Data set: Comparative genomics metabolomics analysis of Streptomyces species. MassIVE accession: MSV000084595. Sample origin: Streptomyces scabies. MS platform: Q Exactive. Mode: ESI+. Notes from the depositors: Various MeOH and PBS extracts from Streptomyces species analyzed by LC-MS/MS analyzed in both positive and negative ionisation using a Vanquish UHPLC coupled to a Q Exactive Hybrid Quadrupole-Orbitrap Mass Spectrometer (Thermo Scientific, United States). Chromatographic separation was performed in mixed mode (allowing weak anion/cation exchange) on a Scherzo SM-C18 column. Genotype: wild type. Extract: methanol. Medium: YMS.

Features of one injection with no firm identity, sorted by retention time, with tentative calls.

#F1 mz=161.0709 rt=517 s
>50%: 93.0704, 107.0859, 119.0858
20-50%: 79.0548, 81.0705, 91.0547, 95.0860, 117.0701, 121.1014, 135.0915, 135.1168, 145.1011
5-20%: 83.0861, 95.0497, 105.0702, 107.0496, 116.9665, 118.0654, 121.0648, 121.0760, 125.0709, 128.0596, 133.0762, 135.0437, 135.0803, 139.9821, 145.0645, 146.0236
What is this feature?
Best ion formula, uncertain: C9H9N2O+. Much of the strong signal is not assigned to this ion.

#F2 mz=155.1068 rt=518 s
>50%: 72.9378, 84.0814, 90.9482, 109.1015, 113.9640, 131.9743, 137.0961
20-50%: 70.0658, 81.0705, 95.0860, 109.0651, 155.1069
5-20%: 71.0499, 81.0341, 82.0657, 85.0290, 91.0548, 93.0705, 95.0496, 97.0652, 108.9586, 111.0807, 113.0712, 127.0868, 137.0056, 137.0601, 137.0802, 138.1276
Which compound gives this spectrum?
Neutral losses: H2O to 137.0961, CH2O2 to 109.1015, C2H6O to 109.0651, C2H4O2 to 95.0860. Small ions: 137.0961 C9H13O+, 127.0868 C6H11N2O+, 113.0712 C5H9N2O+, 111.0807 C7H11O+, 109.1015 C8H13+, 109.0651 C7H9O+, 97.0652 C6H9O+, 95.0860 C7H11+, 95.0496 C6H7O+, 93.0705 C7H9+, 85.0290 C4H5O2+, 84.0814 C5H10N+, 82.0657 C5H8N+, 81.0705 C6H9+. Commonly read as 84.0814 (lysine or pipecolate immonium), though other structures fit.

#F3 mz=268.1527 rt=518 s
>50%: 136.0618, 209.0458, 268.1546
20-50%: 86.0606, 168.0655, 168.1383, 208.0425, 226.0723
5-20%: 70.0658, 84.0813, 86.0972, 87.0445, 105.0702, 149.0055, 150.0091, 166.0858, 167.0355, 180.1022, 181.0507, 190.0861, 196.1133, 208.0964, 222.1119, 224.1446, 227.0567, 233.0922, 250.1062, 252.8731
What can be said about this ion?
Neutral losses: C2H6O to 222.1119. Small ions: 168.1383 C10H18NO+, 168.0655 C8H10NO3+, 136.0618 C5H6N5+, 105.0702 C8H9+, 87.0445 C4H7O2+, 86.0606 C4H8NO+, 84.0813 C5H10N+. Commonly read as 136.0618 (protonated adenine), though other structures fit.

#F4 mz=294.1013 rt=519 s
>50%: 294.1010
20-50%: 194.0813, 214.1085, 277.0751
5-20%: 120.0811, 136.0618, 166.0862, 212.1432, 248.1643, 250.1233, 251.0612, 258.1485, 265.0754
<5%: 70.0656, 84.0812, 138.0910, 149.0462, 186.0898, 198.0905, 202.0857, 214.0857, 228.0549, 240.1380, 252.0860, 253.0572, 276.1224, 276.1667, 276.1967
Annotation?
Neutral losses: NH3 to 277.0751. Small ions: 149.0462 C6H5N4O+, 136.0618 C5H6N5+, 120.0811 C8H10N+, 84.0812 C5H10N+, 70.0656 C4H8N+. Commonly read as 136.0618 (protonated adenine), 120.0811 (phenylalanine immonium), though other structures fit.

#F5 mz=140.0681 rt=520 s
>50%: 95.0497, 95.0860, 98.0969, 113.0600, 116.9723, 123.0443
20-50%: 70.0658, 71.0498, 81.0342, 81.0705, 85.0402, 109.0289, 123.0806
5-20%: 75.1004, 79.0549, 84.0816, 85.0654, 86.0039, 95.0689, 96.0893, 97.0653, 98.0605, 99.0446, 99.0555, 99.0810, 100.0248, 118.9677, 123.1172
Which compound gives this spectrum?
Small ions: 99.0555 C4H7N2O+, 98.0605 C5H8NO+, 85.0654 C5H9O+, 85.0402 C3H5N2O+.

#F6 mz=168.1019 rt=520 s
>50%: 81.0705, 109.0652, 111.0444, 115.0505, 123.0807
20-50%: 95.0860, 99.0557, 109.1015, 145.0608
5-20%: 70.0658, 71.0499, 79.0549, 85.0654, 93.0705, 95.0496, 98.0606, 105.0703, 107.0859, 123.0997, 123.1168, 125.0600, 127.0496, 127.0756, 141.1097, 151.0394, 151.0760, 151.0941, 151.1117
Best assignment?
The ion is C9H14NO2+. Estimated probability 1.00.
Peaks: 70.0658 C4H8N+ (loss of C5H6O2); 71.0499 C4H7O+ (loss of C5H7NO); 79.0549 C6H7+ (loss of C3H7NO2); 81.0705 C6H9+ (loss of C3H5NO2); 85.0654 C5H9O+ (loss of C4H5NO); 93.0705 C7H9+ (loss of C2H5NO2); 95.0496 C6H7O+ (loss of C3H7NO); 95.0860 C7H11+ (loss of C2H3NO2); 98.0606 C5H8NO+ (loss of C4H6O); 105.0703 C8H9+ (loss of CH5NO2); 107.0859 C8H11+ (loss of CH3NO2); 109.0652 C7H9O+ (loss of C2H5NO); 109.1015 C8H13+ (loss of CHNO2); 111.0444 C6H7O2+ (loss of C3H7N); 123.0807 C8H11O+ (loss of CH3NO); 125.0600 C7H9O2+ (loss of C2H5N); 127.0756 C7H11O2+ (loss of C2H3N); 151.0760 C9H11O2+ (loss of NH3)

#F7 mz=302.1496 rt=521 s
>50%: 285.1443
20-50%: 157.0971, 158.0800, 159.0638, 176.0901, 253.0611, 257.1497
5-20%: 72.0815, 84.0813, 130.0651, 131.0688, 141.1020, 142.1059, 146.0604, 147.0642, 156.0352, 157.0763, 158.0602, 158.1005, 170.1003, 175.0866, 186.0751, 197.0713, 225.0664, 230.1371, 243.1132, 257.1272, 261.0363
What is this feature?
The ion is C16H20N3O3+. A better scan would help confirm this.

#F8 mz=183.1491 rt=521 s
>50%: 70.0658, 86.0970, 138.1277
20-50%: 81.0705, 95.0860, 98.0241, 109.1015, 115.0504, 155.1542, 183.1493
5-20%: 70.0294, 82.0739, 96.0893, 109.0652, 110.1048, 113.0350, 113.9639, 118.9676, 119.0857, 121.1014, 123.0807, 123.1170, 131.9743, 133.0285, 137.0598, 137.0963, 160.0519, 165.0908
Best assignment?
The ion is C10H19N2O+. Class: Carboxylic acids and derivatives. A better scan would help confirm this. Estimated probability 0.92.
Peaks: 70.0294 C3H4NO+; 70.0658 C4H8N+; 81.0705 C6H9+; 86.0970 C5H12N+ (loss of C5H7NO); 95.0860 C7H11+ (loss of C3H8N2O); 109.0652 C7H9O+ (loss of C3H10N2); 109.1015 C8H13+ (loss of C2H6N2O); 119.0857 C9H11+ (loss of CH8N2O); 121.1014 C9H13+ (loss of CH6N2O); 123.0807 C8H11O+ (loss of C2H8N2); 123.1170 C9H15+ (loss of CH4N2O); 137.0963 C9H13O+ (loss of CH6N2); 138.1277 C9H16N+ (loss of CH3NO); 155.1542 C9H19N2+ (loss of CO); 183.1493 precursor

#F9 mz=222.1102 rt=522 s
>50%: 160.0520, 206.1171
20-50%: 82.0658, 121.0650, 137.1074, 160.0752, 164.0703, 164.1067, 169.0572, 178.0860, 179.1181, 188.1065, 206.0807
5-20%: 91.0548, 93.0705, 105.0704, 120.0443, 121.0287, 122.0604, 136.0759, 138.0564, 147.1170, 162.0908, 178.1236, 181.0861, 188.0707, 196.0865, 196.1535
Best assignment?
The ion is C10H17NNaO3+. Another ion of the same compound would help confirm this.

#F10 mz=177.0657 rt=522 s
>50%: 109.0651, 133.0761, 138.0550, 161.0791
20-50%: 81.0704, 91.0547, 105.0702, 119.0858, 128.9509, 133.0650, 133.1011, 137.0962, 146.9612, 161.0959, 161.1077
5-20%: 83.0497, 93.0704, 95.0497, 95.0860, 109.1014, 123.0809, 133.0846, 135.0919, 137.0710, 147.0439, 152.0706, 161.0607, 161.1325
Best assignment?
Likely formula C9H8N2O2 ([M+H]+, ion C9H9N2O2+). Much of the strong signal is not assigned to this ion.

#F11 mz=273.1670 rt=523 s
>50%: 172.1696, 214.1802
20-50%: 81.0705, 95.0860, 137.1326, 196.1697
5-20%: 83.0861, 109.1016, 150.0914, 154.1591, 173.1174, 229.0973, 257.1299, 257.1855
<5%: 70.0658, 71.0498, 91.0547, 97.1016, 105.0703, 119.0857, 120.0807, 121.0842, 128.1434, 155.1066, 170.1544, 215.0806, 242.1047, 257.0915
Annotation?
Best ion formula, uncertain: C12H26NaO5+. Another ion of the same compound would help confirm this. Much of the strong signal is not assigned to this ion.

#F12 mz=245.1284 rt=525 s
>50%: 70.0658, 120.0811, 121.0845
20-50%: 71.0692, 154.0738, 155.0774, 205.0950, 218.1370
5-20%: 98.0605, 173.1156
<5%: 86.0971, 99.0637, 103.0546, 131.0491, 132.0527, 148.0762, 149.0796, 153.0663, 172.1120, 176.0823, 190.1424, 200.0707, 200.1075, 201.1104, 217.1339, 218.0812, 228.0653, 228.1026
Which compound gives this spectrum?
Likely cyclo(L-Phe-D-Pro), O=C1NC(Cc2ccccc2)C(=O)N2CCCC12 or a close isomer (C14H16N2O2, [M+H]+). Much of the strong signal is not assigned to this ion.

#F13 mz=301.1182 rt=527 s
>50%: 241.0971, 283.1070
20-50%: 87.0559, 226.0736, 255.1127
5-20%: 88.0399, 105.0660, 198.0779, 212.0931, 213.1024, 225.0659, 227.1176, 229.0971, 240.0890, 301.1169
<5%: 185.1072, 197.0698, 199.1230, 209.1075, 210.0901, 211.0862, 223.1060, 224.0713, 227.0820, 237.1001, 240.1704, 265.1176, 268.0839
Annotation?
Likely formula C16H16N2O4 ([M+H]+, ion C16H17N2O4+). Estimated probability 0.88.
Peaks: 87.0559 C3H7N2O+; 88.0399 C3H6NO2+; 105.0660 C3H9N2O2+; 212.0931 C10H14NO4+ (loss of C6H3N); 213.1024 C13H13N2O+ (loss of C3H4O3); 225.0659 C13H9N2O2+ (loss of C3H8O2); 226.0736 C13H10N2O2+•; 227.1176 C14H15N2O+ (loss of C2H2O3); 229.0971 C13H13N2O2+ (loss of C3H4O2); 240.0890 C14H12N2O2+•; 241.0971 C14H13N2O2+ (loss of C2H4O2); 255.1127 C15H15N2O2+ (loss of CH2O2); 301.1169 precursor
Structure candidates for C16H16N2O4 [M+H]+, most likely first: C=CC1=C(C)C(=CC2=NC(=O)C(CCC(=O)O)=C2C)NC1=O 15%; other 85%

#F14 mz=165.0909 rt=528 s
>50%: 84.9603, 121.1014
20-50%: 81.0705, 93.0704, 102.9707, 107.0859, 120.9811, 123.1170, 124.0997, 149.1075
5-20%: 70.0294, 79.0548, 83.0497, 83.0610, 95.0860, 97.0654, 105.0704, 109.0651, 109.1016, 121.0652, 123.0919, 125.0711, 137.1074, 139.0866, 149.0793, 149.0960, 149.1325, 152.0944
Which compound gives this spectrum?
The ion is C10H13O2+. Much of the strong signal is not assigned to this ion.

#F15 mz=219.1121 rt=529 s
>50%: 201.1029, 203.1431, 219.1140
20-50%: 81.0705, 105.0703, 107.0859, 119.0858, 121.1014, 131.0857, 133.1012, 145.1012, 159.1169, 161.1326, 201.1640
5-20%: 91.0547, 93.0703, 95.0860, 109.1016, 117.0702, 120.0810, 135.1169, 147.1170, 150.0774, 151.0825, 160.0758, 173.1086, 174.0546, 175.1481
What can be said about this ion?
Best ion formula, uncertain: C12H15N2O2+. A better scan would help confirm this. Estimated probability 0.78.
Peaks: 81.0705 C6H9+; 91.0547 C7H7+; 93.0703 C7H9+; 95.0860 C7H11+; 105.0703 C8H9+; 107.0859 C8H11+; 109.1016 C8H13+; 117.0702 C9H9+; 119.0858 C9H11+; 120.0810 C8H10N+ (loss of C4H5NO2); 121.1014 C9H13+ (loss of C3H2N2O2); 131.0857 C10H11+ (loss of C2H4N2O2); 133.1012 C10H13+ (loss of C2H2N2O2); 135.1169 C10H15+ (loss of C2N2O2); 145.1012 C11H13+ (loss of CH2N2O2); 147.1170 C11H15+ (loss of CN2O2); 160.0758 C10H10NO+ (loss of C2H5NO); 173.1086 C11H13N2+ (loss of CH2O2); 174.0546 C10H8NO2+ (loss of C2H7N); 201.1029 C12H13N2O+ (loss of H2O); 219.1140 precursor

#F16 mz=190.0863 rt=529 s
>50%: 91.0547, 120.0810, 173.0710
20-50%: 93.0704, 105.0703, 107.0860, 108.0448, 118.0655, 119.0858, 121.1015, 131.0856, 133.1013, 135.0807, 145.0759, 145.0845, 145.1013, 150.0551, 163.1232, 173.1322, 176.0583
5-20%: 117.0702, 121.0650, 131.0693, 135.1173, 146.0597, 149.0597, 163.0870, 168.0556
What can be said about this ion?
Best ion formula, uncertain: C11H12NO2+. Estimated probability 0.64.
Peaks: 91.0547 C7H7+ (loss of C4H5NO2); 93.0704 C7H9+ (loss of C4H3NO2); 105.0703 C8H9+ (loss of C3H3NO2); 107.0860 C8H11+ (loss of C3HNO2); 108.0448 C6H6NO+ (loss of C5H6O); 117.0702 C9H9+ (loss of C2H3NO2); 118.0655 C8H8N+ (loss of C3H4O2); 119.0858 C9H11+ (loss of C2HNO2); 120.0810 C8H10N+ (loss of C3H2O2); 121.0650 C8H9O+ (loss of C3H3NO); 131.0856 C10H11+ (loss of CHNO2); 135.0807 C9H11O+ (loss of C2HNO); 146.0597 C9H8NO+ (loss of C2H4O); 149.0597 C9H9O2+ (loss of C2H3N); 150.0551 C8H8NO2+ (loss of C3H4)

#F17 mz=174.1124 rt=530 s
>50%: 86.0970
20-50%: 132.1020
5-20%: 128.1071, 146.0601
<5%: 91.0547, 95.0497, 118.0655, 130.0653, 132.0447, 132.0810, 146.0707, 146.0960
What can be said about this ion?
Tentatively N-acetyl-l-leucine, CC(=O)NC(CC(C)C)C(=O)O or a related isomer (C8H15NO3, [M+H]+). Class: Carboxylic acids and derivatives. Estimated probability 0.62.
Peaks: 86.0970 C5H12N+ (loss of C3H4O3); 128.1071 C7H14NO+ (loss of CH2O2); 132.1020 C6H14NO2+ (loss of C2H2O)
Structure candidates for C8H15NO3 [M+H]+, most likely first: N-acetyl-l-leucine, CC(=O)NC(CC(C)C)C(=O)O 62%; N-Acetyl-allo-isoleucine, CCC(C)C(NC(C)=O)C(=O)O 6%; N-acetyl-d-norleucine, CCCCC(NC(C)=O)C(=O)O 6%; other 26%

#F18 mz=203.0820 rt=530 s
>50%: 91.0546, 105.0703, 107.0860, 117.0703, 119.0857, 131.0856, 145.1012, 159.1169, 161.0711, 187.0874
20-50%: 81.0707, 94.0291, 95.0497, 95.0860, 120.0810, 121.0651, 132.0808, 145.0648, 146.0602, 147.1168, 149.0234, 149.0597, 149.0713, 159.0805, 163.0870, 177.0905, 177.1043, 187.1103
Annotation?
Best ion formula, uncertain: C11H11N2O2+. A better scan would help confirm this. Estimated probability 0.76.
Peaks: 91.0546 C7H7+; 94.0291 C5H4NO+; 95.0497 C6H7O+; 105.0703 C8H9+ (loss of C3H2N2O2); 107.0860 C8H11+ (loss of C3N2O2); 117.0703 C9H9+ (loss of C2H2N2O2); 119.0857 C9H11+ (loss of C2N2O2); 120.0810 C8H10N+ (loss of C3HNO2); 121.0651 C8H9O+ (loss of C3H2N2O); 131.0856 C10H11+ (loss of CN2O2); 132.0808 C9H10N+ (loss of C2HNO2); 145.0648 C10H9O+ (loss of CH2N2O); 146.0602 C9H8NO+ (loss of C2H3NO); 149.0597 C9H9O2+ (loss of C2H2N2); 149.0713 C8H9N2O+ (loss of C3H2O); 161.0711 C9H9N2O+ (loss of C2H2O)

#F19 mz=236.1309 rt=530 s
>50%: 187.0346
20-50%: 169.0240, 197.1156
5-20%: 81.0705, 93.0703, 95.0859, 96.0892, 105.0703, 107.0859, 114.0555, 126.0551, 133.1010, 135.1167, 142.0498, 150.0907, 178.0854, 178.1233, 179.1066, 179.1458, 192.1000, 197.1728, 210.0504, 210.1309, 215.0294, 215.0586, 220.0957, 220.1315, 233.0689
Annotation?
Unassigned.
